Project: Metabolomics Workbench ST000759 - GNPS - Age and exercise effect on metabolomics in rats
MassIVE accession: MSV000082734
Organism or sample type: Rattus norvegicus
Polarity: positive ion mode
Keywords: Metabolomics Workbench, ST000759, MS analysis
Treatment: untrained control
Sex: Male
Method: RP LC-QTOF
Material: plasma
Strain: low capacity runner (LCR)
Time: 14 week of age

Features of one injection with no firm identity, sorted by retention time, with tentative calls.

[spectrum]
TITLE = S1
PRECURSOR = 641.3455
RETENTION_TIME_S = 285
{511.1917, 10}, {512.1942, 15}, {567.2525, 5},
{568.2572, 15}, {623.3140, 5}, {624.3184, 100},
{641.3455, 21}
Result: Neutral losses: NH3 to 624.3184. No formula scored well. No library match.

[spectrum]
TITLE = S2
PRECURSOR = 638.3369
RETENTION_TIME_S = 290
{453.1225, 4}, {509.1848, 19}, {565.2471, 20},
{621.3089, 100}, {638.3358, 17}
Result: Tentative composition C33H54NO7P2+.
Ranked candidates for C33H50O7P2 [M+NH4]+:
CC(C)(C)c1ccc(OP2OCC3(CO2)COP(=O)(Oc2ccc(C(C)(C)C)cc2C(C)(C)C)OC3)c(C(C)(C)C)c1 0.39
not listed 0.61
Annotated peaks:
453.1225 C21H27O7P2+ (loss of C12H27N)
509.1848 C25H35O7P2+ (loss of C8H19N)
565.2471 C29H43O7P2+ (loss of C4H11N)
621.3089 C33H51O7P2+ (loss of NH3)
638.3358 C33H54NO7P2+ precursor

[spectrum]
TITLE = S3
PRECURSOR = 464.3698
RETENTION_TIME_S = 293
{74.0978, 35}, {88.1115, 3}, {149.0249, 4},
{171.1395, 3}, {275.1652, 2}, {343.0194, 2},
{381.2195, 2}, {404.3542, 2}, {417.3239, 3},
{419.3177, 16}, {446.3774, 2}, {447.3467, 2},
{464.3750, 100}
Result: Tentative composition C28H50NO4+. A better scan would help confirm this.

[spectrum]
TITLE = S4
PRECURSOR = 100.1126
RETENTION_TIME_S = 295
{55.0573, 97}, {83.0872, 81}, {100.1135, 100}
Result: The ion is C6H14N+.

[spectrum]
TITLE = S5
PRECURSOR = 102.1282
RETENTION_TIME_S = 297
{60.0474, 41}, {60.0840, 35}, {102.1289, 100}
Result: Tentative composition C6H16N+.

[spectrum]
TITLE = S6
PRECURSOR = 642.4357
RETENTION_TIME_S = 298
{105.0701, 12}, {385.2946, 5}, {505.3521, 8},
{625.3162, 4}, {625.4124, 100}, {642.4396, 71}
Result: Tentative composition C38H60NO7+.
Ranked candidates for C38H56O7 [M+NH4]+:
CCCCCCCCCCCCCCCC(=O)OCC(O)C1OC(c2ccc(C)cc2)OC2COC(c3ccc(C)cc3)OC21 (in silico) 0.10
not listed 0.90
Annotated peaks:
105.0701 C8H9+
385.2946 C22H41O5+
505.3521 C30H49O6+ (loss of C8H11NO)
625.4124 C38H57O7+ (loss of NH3)
642.4396 C38H60NO7+ precursor

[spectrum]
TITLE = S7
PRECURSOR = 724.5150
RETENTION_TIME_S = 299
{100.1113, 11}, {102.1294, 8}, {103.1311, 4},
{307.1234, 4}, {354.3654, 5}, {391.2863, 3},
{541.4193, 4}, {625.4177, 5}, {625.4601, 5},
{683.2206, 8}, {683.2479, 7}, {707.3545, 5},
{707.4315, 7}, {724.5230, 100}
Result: By mass alone: 100.1113 C6H14N+. No formula scored well. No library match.

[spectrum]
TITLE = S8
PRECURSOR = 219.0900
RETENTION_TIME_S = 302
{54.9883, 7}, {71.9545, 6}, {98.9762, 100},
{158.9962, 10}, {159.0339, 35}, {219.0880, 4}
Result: Likely metal adduct ion.

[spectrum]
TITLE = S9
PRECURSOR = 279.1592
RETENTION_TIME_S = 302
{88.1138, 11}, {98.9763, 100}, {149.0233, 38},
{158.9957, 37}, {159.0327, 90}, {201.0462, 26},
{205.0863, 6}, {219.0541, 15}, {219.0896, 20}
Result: Tentative composition C16H23O4+. May be an in-source fragment. Much of the strong signal is not assigned to this ion.

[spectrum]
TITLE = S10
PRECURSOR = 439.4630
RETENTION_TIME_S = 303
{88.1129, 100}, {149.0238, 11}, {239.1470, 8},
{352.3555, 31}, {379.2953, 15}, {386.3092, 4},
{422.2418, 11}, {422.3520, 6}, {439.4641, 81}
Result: The ion is C28H59N2O+. A better scan would help confirm this.
Annotated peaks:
88.1129 C5H14N+
439.4641 C28H59N2O+ precursor

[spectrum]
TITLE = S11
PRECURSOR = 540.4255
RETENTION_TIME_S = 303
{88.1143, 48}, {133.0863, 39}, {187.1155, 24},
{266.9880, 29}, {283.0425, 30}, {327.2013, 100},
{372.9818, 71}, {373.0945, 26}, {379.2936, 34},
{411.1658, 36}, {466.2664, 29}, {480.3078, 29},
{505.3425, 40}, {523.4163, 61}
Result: Tentative composition C31H58NO6+.

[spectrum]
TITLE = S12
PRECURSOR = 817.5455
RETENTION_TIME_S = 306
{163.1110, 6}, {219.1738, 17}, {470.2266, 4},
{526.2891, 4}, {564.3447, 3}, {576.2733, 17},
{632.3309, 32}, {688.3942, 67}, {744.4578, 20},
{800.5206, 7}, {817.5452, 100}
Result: Tentative composition C48H73N4O7+. Likely class: Benzene and substituted derivatives. A better scan would help confirm this.
Annotated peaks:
219.1738 C15H23O+
470.2266 C25H32N3O6+
526.2891 C29H40N3O6+
564.3447 C33H46N3O5+
576.2733 C32H38N3O7+
632.3309 C36H46N3O7+ (loss of C12H27N)
688.3942 C40H54N3O7+ (loss of C8H19N)
744.4578 C44H62N3O7+ (loss of C4H11N)
800.5206 C48H70N3O7+ (loss of NH3)
817.5452 C48H73N4O7+ precursor

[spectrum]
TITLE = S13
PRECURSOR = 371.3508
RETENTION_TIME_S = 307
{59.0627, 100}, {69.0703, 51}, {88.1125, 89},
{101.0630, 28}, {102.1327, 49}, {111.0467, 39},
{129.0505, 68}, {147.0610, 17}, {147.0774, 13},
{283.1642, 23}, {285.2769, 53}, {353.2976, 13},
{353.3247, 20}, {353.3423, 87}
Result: Tentative composition C23H47O3+.

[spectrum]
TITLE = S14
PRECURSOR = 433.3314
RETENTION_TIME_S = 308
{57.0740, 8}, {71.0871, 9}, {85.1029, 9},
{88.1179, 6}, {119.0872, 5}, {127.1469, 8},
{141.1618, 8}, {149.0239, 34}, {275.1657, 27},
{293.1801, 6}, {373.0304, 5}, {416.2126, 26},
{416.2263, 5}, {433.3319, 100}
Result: The ion is C27H45O4+. A better scan would help confirm this.

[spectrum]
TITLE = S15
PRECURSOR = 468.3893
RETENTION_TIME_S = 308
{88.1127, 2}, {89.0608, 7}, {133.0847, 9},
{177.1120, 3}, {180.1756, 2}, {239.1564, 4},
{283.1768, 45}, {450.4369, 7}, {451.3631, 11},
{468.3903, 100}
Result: Tentatively Hexaethylene glycol monododecyl ether, CCCCCCCCCCCCOCCOCCOCCOCCOCCOCCO or a related isomer (C24H50O7, [M+NH4]+). Likely class: Organooxygen compounds.
Ranked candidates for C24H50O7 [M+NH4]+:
Hexaethylene glycol monododecyl ether, CCCCCCCCCCCCOCCOCCOCCOCCOCCOCCO 0.27
CCCCCCCCCCC(C)OCCOCCOCCOCCOCCOCCO (in silico) 0.04
CCCCCCCC(CCCC)OCCOCCOCCOCCOCCOCCO 0.03
not listed 0.66
Annotated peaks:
180.1756 C12H22N+
283.1768 C12H27O7+ (loss of C12H27N)
451.3631 C24H51O7+ (loss of NH3)
468.3903 C24H54NO7+ precursor

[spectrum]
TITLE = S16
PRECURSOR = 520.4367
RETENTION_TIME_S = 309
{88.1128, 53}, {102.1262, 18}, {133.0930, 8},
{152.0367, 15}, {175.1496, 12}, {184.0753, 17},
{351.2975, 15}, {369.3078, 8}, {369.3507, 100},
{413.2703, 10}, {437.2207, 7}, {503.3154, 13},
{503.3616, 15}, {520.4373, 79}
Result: By mass alone: 88.1128 C5H14N+. Candidate ion formulas, none certain: C29H62NO4S+ 0.10. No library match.

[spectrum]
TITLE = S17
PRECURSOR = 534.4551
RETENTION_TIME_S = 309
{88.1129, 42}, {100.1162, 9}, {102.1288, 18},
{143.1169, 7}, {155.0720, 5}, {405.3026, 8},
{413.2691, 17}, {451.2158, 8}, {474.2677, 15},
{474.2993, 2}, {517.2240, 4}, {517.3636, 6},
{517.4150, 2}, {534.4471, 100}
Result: By mass alone: 102.1288 C6H16N+, 88.1129 C5H14N+. No formula scored well. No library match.

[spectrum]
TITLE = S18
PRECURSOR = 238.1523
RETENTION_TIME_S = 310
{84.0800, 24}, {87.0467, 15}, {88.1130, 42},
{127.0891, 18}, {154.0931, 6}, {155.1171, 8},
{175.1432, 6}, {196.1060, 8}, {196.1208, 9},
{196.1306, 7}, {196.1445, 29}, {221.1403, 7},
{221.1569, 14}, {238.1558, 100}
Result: Neutral losses: C3H6 to 196.1060. By mass alone: 88.1130 C5H14N+, 84.0800 C5H10N+. Often a marker: 84.0800 (lysine or pipecolate immonium); isomers are possible. No formula scored well. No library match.

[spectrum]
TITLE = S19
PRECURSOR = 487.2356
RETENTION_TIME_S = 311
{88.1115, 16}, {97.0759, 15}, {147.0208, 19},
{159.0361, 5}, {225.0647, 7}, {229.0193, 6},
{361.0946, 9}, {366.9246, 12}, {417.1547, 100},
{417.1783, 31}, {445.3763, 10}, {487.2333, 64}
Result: By mass alone: 97.0759 C5H9N2+, 88.1115 C5H14N+. No formula scored well. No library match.

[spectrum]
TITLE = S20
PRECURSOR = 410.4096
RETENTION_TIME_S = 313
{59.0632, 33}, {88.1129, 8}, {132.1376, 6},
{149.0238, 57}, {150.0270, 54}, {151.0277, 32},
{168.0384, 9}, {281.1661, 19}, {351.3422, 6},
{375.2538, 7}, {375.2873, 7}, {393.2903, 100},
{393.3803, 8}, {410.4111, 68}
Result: By mass alone: 132.1376 C7H18NO+, 88.1129 C5H14N+. No formula scored well. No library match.

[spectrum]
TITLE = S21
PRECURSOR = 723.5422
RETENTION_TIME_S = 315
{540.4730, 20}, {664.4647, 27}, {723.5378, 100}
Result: A weak lead: SM 34:2;O2, C39H77N2O6P, [M+Na]+.
Annotated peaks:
664.4647 C36H68NNaO6P+ (loss of C3H9N)
723.5378 C39H77N2NaO6P+ precursor

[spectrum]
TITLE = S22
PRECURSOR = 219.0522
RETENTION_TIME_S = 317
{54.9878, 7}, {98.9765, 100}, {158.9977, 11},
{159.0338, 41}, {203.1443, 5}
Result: Likely metal adduct ion.

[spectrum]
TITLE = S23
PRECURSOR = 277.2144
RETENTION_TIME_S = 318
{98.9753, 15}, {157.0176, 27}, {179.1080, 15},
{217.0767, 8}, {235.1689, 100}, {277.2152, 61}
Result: Neutral losses: C3H6 to 235.1689. Candidate ion formulas, none certain: C18H29O2+ 0.32. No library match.

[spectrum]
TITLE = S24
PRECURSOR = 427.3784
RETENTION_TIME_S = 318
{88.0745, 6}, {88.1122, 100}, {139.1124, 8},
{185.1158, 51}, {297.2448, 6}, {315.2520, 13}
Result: The ion is C26H51O4+. A better scan would help confirm this.

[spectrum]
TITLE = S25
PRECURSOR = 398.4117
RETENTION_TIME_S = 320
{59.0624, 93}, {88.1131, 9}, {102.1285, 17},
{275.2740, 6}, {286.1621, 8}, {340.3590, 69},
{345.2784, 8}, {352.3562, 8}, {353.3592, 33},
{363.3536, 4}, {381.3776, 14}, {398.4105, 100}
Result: By mass alone: 102.1285 C6H16N+, 88.1131 C5H14N+. No formula scored well. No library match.

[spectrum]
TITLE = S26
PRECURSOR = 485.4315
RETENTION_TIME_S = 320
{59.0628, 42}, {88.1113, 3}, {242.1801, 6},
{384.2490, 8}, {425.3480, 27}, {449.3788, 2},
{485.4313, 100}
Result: The ion is C28H57N2O4+. Another ion of the same compound would help confirm this.

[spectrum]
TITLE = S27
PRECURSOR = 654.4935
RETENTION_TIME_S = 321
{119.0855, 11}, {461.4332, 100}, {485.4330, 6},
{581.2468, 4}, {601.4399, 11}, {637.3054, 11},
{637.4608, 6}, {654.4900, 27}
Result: Ion C37H68NO8+, likely [M+NH4]+ of C37H64O8; structure open.
Annotated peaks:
119.0855 C9H11+
461.4332 C31H57O2+ (loss of C6H11NO6)
485.4330 C33H57O2+ (loss of C4H11NO6)
654.4900 C37H68NO8+ precursor

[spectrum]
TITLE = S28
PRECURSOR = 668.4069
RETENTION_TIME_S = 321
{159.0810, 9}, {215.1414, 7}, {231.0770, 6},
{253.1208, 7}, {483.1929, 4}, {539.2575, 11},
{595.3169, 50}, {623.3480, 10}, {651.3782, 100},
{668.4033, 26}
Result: Candidate ion formulas, none certain: C41H54N3O5+ 0.17. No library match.

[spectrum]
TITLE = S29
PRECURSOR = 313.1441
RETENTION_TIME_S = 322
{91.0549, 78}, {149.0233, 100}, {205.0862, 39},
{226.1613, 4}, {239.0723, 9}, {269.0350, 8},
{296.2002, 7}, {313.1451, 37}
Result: Likely Benzyl butyl phthalate, CCCCOC(=O)c1ccccc1C(=O)OCc1ccccc1 or a close isomer (C19H20O4, [M+H]+). Likely class: Benzene and substituted derivatives.
Ranked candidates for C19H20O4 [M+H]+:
Benzyl butyl phthalate, CCCCOC(=O)c1ccccc1C(=O)OCc1ccccc1 0.45
not listed 0.55
Annotated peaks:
91.0549 C7H7+
149.0233 C8H5O3+ (loss of C11H16O)
205.0862 C12H13O3+ (loss of C7H8O)
239.0723 C15H11O3+ (loss of C4H10O)
313.1451 C19H21O4+ precursor
